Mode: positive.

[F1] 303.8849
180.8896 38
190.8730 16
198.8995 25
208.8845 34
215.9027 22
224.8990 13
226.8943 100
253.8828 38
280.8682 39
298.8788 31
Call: Likely inorganic or metal-containing ion. Eluted at 618 s.

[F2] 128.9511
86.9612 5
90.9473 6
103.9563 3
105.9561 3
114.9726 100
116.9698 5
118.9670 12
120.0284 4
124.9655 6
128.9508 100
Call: Ion formula probably C2H3Cl2O2+. This scan alone may not settle the call. Some main peaks are unassigned, so the spectrum may be mixed. Eluted at 618 s.

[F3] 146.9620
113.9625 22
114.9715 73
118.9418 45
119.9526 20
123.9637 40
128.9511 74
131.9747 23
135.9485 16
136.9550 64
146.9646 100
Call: Likely inorganic or metal-containing ion. This scan alone may not settle the call. Eluted at 618 s.

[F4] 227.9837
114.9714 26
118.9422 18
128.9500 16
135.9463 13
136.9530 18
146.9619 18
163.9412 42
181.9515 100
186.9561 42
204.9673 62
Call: Likely inorganic or metal-containing ion. Eluted at 618 s.

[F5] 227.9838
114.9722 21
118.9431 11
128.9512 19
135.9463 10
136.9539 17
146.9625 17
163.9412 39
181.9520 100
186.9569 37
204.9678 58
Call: Likely inorganic or metal-containing ion. Eluted at 619 s.

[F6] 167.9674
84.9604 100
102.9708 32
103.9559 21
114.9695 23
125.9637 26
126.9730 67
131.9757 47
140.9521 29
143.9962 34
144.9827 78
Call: Likely inorganic or metal-containing ion. This scan alone may not settle the call. Eluted at 619 s.

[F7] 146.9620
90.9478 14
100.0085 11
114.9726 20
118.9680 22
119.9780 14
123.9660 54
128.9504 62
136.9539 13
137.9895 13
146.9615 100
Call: Likely inorganic or metal-containing ion. This scan alone may not settle the call. Eluted at 620 s.

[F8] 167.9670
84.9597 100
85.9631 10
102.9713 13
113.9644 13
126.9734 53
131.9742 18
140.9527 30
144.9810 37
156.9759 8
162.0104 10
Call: Likely inorganic or metal-containing ion. Eluted at 620 s.

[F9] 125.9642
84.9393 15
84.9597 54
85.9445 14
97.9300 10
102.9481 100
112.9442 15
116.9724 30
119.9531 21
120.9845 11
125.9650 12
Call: Likely inorganic or metal-containing ion. This scan alone may not settle the call. Eluted at 620 s.

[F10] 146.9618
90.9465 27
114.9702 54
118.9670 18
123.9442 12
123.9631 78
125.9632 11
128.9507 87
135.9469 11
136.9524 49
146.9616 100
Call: Likely inorganic or metal-containing ion. Eluted at 621 s.

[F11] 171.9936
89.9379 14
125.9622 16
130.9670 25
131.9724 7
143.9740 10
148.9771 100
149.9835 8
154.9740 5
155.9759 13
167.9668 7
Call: Likely inorganic or metal-containing ion. Eluted at 621 s.

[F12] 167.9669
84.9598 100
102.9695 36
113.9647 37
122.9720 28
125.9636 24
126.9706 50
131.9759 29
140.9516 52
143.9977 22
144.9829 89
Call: Likely inorganic or metal-containing ion. This scan alone may not settle the call. Eluted at 622 s.

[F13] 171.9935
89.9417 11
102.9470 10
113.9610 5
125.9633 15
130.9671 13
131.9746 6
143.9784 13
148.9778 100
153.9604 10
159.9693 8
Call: Likely inorganic or metal-containing ion. This scan alone may not settle the call. Eluted at 623 s.

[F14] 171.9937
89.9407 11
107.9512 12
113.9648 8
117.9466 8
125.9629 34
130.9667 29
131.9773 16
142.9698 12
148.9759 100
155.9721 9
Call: Likely inorganic or metal-containing ion. This scan alone may not settle the call. Eluted at 625 s.

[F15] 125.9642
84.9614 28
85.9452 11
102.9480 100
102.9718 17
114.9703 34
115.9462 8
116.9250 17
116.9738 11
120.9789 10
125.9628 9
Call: Likely inorganic or metal-containing ion. Eluted at 625 s.

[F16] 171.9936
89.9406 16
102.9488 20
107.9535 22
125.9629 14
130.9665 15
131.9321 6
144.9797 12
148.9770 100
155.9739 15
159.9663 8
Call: Likely inorganic or metal-containing ion. This scan alone may not settle the call. Eluted at 625 s.

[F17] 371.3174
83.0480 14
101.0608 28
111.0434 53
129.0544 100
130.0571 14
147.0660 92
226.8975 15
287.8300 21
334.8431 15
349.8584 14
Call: Ion formula probably C22H43O4+. Eluted at 625 s.
Peaks: 83.0480: C5H7O+; 111.0434: C6H7O2+; 129.0544: C6H9O3+; 147.0660: C6H11O4+

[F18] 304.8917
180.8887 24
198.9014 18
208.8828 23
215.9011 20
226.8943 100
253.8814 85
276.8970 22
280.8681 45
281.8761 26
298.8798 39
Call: Likely inorganic or metal-containing ion. Eluted at 630 s.

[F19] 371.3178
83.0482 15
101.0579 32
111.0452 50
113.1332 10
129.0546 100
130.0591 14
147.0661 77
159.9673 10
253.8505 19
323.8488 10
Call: Composition C22H43O4+; not identified further. This scan alone may not settle the call. Eluted at 630 s.

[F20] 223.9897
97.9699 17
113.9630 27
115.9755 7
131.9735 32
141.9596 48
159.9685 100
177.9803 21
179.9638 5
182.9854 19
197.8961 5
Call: Likely inorganic or metal-containing ion. Eluted at 630 s.

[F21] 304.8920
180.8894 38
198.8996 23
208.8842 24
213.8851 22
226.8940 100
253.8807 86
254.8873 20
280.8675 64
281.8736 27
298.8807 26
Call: Likely inorganic or metal-containing ion. Eluted at 630 s.

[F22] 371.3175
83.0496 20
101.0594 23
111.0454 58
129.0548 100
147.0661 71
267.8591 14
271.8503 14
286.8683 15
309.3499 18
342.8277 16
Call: Ion formula probably C22H43O4+. Eluted at 630 s.

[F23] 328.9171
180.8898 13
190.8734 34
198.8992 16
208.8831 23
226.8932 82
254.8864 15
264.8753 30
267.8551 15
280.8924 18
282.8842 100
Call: Likely inorganic or metal-containing ion. Eluted at 633 s.

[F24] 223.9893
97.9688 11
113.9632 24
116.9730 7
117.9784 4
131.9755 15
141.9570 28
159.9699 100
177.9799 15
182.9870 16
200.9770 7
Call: Likely inorganic or metal-containing ion. Eluted at 634 s.

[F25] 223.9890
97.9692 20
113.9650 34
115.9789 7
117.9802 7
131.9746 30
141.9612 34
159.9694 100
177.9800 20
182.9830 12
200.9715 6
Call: Likely inorganic or metal-containing ion. Eluted at 635 s.

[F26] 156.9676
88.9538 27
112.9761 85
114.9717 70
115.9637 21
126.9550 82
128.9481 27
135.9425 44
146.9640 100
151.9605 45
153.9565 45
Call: Likely inorganic or metal-containing ion. Eluted at 635 s.

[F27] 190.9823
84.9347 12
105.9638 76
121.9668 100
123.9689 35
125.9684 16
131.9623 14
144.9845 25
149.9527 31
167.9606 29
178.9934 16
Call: Likely inorganic or metal-containing ion. Eluted at 637 s.

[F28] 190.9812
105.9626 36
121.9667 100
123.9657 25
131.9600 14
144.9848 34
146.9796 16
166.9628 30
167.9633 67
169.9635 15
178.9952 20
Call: Likely inorganic or metal-containing ion. This scan alone may not settle the call. Eluted at 638 s.

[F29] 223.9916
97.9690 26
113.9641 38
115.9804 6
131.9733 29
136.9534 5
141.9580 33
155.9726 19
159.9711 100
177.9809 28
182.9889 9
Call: Likely inorganic or metal-containing ion. Eluted at 638 s.

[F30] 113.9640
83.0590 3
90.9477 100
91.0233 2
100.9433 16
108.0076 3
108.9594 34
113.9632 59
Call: Likely inorganic or metal-containing ion. Eluted at 638 s.

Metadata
Instrument: maXis
This injection: run type: blank
Dataset: AMG 500 09202016
